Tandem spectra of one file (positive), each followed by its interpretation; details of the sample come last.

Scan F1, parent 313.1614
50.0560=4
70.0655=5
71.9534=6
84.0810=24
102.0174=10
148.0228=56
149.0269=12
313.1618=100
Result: Small ions: 84.0810 C5H10N+, 70.0655 C4H8N+. Commonly read as 84.0810 (lysine or pipecolate immonium), though other structures fit. It comes off at 2.0 min.

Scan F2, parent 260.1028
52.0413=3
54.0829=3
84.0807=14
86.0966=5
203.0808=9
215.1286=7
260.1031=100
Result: Small ions: 84.0807 C5H10N+. Commonly read as 84.0807 (lysine or pipecolate immonium), though other structures fit. It comes off at 2.0 min.

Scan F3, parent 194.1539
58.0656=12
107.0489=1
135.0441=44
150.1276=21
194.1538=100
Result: Tentative composition C12H20NO+. It comes off at 2.0 min.

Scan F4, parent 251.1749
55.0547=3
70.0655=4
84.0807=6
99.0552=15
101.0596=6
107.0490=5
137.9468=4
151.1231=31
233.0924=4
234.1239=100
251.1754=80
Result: Tentative composition C14H23N2O2+. This scan alone may not settle the call. It comes off at 2.0 min.

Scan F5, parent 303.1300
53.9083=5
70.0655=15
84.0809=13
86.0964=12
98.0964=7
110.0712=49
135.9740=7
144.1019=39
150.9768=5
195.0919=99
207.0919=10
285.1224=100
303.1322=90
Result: Small ions: 144.1019 C7H14NO2+, 110.0712 C5H8N3+, 98.0964 C6H12N+, 86.0964 C5H12N+, 84.0809 C5H10N+, 70.0655 C4H8N+. Commonly read as 110.0712 (histidine immonium), though other structures fit. It comes off at 2.0 min.

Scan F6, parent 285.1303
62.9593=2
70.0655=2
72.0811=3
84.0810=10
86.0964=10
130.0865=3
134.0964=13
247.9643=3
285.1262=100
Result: Small ions: 134.0964 C9H12N+, 86.0964 C5H12N+, 84.0810 C5H10N+, 72.0811 C4H10N+, 70.0655 C4H8N+. Commonly read as 86.0964 (leucine or isoleucine immonium), 84.0810 (lysine or pipecolate immonium), 70.0655 (proline immonium), though other structures fit. It comes off at 2.1 min.

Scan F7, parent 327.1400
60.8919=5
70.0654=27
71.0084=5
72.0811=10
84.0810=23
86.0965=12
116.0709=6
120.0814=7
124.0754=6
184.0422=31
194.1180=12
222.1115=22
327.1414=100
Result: Small ions: 120.0814 C8H10N+, 116.0709 C5H10NO2+, 86.0965 C5H12N+, 84.0810 C5H10N+, 72.0811 C4H10N+, 70.0654 C4H8N+. Commonly read as 120.0814 (phenylalanine immonium), 86.0965 (leucine or isoleucine immonium), 84.0810 (lysine or pipecolate immonium), though other structures fit. It comes off at 2.1 min.

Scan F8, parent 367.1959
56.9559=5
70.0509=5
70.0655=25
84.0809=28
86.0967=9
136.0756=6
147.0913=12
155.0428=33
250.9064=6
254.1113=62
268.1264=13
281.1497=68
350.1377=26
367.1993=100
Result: Small ions: 147.0913 C9H11N2+, 136.0756 C8H10NO+, 86.0967 C5H12N+, 84.0809 C5H10N+, 70.0655 C4H8N+. Commonly read as 84.0809 (lysine or pipecolate immonium), 70.0655 (proline immonium), though other structures fit. It comes off at 2.1 min.

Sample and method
Organism: Mus musculus
Acquired on: Q Exactive
Latitude and longitude as deposited: 40.10 N, 107.25 W
Setting: normal light:dark cycle
Strain: C57BL/6N
Social defeat: SD
Method: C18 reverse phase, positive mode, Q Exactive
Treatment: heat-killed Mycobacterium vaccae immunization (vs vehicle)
Time: day 62
Material: feces
Title: ONR Primary - Stool
